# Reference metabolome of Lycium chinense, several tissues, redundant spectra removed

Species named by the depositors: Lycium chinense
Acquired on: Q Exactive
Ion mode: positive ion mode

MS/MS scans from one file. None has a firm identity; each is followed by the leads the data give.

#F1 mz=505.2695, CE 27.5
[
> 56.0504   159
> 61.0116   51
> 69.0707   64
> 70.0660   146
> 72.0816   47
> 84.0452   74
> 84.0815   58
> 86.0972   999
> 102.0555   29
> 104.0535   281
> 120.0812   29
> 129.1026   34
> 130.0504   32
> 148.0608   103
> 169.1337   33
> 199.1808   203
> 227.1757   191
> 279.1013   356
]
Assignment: Ion C22H41N4O7S+, likely [M+H]+ of C22H40N4O7S; structure open.

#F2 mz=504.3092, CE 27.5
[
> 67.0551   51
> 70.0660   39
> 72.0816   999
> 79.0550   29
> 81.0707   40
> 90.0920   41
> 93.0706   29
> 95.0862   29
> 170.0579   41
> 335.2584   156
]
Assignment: Fragments: 335.2584 C21H35O3+, 72.0816 C4H10N+. Tentative composition C25H47NO7P+.

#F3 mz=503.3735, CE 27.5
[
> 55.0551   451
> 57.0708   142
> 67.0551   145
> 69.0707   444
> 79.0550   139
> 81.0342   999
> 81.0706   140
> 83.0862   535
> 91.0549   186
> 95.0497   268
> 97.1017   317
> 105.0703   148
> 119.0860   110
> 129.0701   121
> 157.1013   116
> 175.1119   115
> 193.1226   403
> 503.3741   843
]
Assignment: Fragment formulas: 193.1226 C12H17O2+, 97.1017 C7H13+, 83.0862 C6H11+, 81.0342 C5H5O+, 69.0707 C5H9+, 55.0551 C4H7+. Tentative composition C31H51O5+.

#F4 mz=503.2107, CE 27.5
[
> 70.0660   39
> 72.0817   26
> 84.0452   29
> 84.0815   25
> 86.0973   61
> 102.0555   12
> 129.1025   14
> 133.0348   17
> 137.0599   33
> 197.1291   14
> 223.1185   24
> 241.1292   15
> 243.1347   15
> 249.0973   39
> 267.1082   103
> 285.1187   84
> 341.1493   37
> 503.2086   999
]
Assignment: By mass alone: 129.1025 C6H13N2O+, 102.0555 C4H8NO2+, 86.0973 C5H12N+, 84.0815 C5H10N+, 84.0452 C4H6NO+. Possible markers: 86.0973 (leucine or isoleucine immonium), 84.0815 (lysine or pipecolate immonium), 84.0452 (glutamate or glutamine fragment).

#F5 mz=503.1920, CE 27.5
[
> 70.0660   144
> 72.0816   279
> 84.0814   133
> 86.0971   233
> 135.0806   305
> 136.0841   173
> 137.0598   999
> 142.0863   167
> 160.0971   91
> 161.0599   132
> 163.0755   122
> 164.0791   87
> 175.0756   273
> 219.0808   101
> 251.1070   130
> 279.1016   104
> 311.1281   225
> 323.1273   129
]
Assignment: By mass alone: 160.0971 C7H14NO3+, 142.0863 C7H12NO2+, 135.0806 C9H11O+, 86.0971 C5H12N+, 84.0814 C5H10N+. Possible markers: 86.0971 (leucine or isoleucine immonium).

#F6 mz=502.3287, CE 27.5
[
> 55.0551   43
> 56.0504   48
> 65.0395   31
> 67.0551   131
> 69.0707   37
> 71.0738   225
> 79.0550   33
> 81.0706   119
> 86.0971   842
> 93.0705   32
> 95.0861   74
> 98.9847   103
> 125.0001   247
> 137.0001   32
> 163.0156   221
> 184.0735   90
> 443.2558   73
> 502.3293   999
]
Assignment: Fragment formulas: 125.0001 C2H6O4P+, 86.0971 C5H12N+. Ion C26H49NO6P+, likely [M+H]+ of C26H48NO6P; structure open. Class: Glycerophospholipids.

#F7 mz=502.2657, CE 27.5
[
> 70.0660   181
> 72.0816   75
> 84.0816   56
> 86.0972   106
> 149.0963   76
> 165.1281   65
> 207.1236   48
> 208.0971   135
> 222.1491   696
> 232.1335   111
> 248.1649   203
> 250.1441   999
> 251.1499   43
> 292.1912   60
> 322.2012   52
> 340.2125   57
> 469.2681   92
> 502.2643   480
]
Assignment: By mass alone: 165.1281 C11H17O+, 149.0963 C10H13O+, 86.0972 C5H12N+, 84.0816 C5H10N+. Ranked ion formulas (unconfirmed): C24H40NO10+, score 0.42.

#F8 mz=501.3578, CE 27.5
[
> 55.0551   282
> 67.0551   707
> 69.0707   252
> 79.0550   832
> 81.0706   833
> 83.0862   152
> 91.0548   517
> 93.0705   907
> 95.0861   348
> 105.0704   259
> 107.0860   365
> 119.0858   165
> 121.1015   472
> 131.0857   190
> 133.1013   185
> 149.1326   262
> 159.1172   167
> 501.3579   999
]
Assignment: Tentative composition C31H49O5+.

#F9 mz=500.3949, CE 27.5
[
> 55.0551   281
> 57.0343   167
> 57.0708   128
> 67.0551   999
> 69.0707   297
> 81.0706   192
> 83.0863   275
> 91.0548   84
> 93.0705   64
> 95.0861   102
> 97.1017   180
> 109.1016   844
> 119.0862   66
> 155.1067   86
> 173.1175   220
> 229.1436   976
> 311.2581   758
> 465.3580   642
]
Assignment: Mass differences fit H2O + NH3 to 465.3580. Ion C28H54NO6+, likely [M+NH4]+ of C28H50O6; structure open. Class: Glycerolipids.

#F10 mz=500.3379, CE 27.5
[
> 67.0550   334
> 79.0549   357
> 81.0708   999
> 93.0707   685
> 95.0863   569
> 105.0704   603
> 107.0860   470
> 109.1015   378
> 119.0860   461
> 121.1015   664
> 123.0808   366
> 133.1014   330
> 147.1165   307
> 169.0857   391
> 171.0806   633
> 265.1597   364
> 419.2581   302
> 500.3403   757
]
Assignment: Main product ions: 171.0806 C12H11O+, 121.1015 C9H13+, 93.0707 C7H9+, 81.0708 C6H9+. Tentative composition C30H46NO5+.

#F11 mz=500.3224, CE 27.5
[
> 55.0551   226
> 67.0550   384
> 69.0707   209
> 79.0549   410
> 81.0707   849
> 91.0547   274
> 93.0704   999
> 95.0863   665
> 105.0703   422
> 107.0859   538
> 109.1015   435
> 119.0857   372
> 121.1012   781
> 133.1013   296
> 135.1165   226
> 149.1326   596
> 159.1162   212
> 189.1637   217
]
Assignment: Ion C26H46NO8+, likely [M+NH4]+ of C26H42O8; structure open.

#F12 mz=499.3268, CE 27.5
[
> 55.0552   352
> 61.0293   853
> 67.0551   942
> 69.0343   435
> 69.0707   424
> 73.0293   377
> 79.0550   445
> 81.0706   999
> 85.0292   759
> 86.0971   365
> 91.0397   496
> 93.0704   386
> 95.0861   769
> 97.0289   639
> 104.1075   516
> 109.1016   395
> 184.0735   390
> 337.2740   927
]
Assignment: Mass differences fit C6H10O5 to 337.2740. By mass alone: 104.1075 C5H14NO+, 97.0289 C5H5O2+, 95.0861 C7H11+, 85.0292 C4H5O2+, 81.0706 C6H9+. Possible markers: 104.1075 (choline).

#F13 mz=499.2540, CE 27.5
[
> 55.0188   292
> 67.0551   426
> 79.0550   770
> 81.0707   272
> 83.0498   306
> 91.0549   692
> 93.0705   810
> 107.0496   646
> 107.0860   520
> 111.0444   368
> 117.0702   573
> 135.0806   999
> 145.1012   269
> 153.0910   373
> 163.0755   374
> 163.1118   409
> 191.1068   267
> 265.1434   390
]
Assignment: Main product ions: 135.0806 C9H11O+, 117.0702 C9H9+, 107.0496 C7H7O+, 93.0705 C7H9+, 91.0549 C7H7+, 79.0550 C6H7+. Tentative composition C25H39O10+.

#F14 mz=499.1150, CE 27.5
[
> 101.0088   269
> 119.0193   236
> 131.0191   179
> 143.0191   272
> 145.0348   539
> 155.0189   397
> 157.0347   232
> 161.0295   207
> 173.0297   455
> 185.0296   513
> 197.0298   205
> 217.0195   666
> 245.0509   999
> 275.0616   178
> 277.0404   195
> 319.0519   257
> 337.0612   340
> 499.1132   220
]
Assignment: Mass differences fit C6H12O6 to 319.0519.

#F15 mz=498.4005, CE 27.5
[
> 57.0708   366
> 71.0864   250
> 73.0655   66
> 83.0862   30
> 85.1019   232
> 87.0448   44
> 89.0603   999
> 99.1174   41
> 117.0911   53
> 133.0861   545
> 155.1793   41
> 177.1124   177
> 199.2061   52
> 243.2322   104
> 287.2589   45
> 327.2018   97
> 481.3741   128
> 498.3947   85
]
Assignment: Mass differences fit NH3 to 481.3741. Main product ions: 133.0861 C6H13O3+, 89.0603 C4H9O2+, 71.0864 C5H11+, 57.0708 C4H9+. [M+NH4]+ of C25H52O8; a weak lead is CCCCCCCCCCCOCCOCCOCCOCCOCCOCCOCCO or something close to it. Class: Organooxygen compounds.
Possible structures for C25H52O8 [M+NH4]+ (probability): CCCCCCCCCCOCC(C)OCCOCCOCCOCCOCCOCCO: 0.30; CCCCCCCCCCCOCCOCCOCCOCCOCCOCCOCCO: 0.12; none of these: 0.58

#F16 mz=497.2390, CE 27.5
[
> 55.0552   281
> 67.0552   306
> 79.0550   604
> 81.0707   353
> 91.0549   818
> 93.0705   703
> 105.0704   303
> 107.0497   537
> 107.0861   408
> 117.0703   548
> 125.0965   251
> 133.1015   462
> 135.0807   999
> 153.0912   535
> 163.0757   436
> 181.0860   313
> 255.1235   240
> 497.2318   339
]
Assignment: By mass alone: 135.0807 C9H11O+, 117.0703 C9H9+, 93.0705 C7H9+, 91.0549 C7H7+, 79.0550 C6H7+. Possible markers: 91.0549 (benzyl or tropylium).

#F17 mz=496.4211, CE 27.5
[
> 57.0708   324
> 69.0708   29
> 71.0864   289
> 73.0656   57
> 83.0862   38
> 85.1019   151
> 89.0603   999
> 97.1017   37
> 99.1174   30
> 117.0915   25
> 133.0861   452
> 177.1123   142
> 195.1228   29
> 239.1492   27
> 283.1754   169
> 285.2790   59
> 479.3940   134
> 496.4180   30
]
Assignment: Fragment formulas: 479.3940 C26H55O7+, 283.1754 C12H27O7+, 85.1019 C6H13+, 73.0656 C4H9O+, 71.0864 C5H11+, 57.0708 C4H9+. [M+NH4]+ of C26H54O7; a weak lead is 3,6,9,12,15,18-Hexaoxadotriacontan-1-ol, CCCCCCCCCCCCCCOCCOCCOCCOCCOCCOCCO or something close to it. Class: Organooxygen compounds.
Possible structures for C26H54O7 [M+NH4]+ (probability): 3,6,9,12,15,18-Hexaoxadotriacontan-1-ol, CCCCCCCCCCCCCCOCCOCCOCCOCCOCCOCCO: 0.58; none of these: 0.42

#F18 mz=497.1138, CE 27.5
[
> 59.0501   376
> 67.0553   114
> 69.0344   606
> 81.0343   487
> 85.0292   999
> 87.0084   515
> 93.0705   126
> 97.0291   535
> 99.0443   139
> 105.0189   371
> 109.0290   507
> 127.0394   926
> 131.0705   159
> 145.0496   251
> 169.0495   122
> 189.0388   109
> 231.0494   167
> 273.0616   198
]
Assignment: Tentative composition C18H25O16+.

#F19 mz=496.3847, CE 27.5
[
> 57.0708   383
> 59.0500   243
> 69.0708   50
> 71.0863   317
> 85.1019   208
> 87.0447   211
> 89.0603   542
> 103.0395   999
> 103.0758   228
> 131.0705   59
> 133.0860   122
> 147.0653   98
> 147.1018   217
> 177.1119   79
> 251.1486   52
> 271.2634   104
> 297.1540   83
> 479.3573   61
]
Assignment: [M+NH4]+ of C25H50O8; a weak lead is CCCCCCCCCCCCCOCCOCCOCCOCCOCCOCC(=O)O or something close to it. Class: Carboxylic acids and derivatives.
Possible structures for C25H50O8 [M+NH4]+ (probability): CCCCCCCCCCCCCOCCOCCOCCOCCOCCOCC(=O)O: 0.60; none of these: 0.40

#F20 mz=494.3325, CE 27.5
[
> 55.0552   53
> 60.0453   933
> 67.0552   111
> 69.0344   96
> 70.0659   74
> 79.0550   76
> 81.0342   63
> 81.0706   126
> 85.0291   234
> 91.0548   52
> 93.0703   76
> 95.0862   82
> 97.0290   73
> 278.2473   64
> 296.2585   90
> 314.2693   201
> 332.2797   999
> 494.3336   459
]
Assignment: Mass differences fit C6H10O5 to 332.2797, C6H12O6 to 314.2693. By mass alone: 95.0862 C7H11+, 93.0703 C7H9+, 85.0291 C4H5O2+, 81.0706 C6H9+, 79.0550 C6H7+.

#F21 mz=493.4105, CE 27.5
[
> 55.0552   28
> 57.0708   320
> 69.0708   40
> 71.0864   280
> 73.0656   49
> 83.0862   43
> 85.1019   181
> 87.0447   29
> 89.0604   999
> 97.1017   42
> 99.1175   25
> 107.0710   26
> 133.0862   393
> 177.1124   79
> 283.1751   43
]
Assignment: Fragments: 283.1751 C12H27O7+, 85.1019 C6H13+, 83.0862 C6H11+, 73.0656 C4H9O+, 71.0864 C5H11+, 57.0708 C4H9+. [M+H]+ of C27H56O7; a weak lead is CCCCCCCCCCCCCCCOCCOCCOCCOCCOCCOCCO or something close to it. Class: Organooxygen compounds.
Possible structures for C27H56O7 [M+H]+ (probability): CCCCCCCCCCCCCCCOCCOCCOCCOCCOCCOCCO: 0.55; none of these: 0.45

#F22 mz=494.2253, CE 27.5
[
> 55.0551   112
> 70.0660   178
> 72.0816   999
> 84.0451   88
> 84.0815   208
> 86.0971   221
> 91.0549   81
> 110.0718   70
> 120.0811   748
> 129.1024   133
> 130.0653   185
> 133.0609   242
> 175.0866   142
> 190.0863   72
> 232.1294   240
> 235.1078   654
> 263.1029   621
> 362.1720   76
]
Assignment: Fragment formulas: 120.0811 C8H10N+, 72.0816 C4H10N+. Tentative composition C22H32N5O8+.

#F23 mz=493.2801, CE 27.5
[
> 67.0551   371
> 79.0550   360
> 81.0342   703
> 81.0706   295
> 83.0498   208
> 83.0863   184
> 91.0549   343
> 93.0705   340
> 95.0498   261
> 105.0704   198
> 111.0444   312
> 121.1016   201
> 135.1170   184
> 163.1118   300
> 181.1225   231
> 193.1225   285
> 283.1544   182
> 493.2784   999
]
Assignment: Peaks explained: 81.0342 C5H5O+, 79.0550 C6H7+, 67.0551 C5H7+. Tentative composition C27H41O8+.

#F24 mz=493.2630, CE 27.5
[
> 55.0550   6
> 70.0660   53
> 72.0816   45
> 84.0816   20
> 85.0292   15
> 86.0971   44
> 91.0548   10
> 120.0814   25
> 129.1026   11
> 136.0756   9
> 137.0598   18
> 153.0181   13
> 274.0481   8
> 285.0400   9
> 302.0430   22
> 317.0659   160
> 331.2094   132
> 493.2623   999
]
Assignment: By mass alone: 129.1026 C6H13N2O+, 120.0814 C8H10N+, 86.0971 C5H12N+, 85.0292 C4H5O2+, 84.0816 C5H10N+. Possible markers: 120.0814 (phenylalanine immonium), 86.0971 (leucine or isoleucine immonium).

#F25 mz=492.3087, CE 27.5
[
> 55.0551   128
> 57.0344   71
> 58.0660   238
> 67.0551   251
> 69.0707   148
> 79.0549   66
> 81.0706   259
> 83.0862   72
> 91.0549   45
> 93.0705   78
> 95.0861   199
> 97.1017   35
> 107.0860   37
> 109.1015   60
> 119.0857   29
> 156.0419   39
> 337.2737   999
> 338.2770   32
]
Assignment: Assigned ions: 337.2737 C21H37O3+, 81.0706 C6H9+, 67.0551 C5H7+, 58.0660 C3H8N+. Ion C24H47NO7P+, likely [M+H]+ of C24H46NO7P; structure open. Class: Glycerophospholipids.
Possible structures for C24H46NO7P [M+H]+ (probability): CCCCCC=CCC=CCCCCCCCC(=O)OC(CO)COP(=O)(O)OCCNC (in silico): 0.09; CCCCCC=CCC=CCCCCCCCC(=O)OCC(O)COP(=O)(O)OCCNC (in silico): 0.06; none of these: 0.85
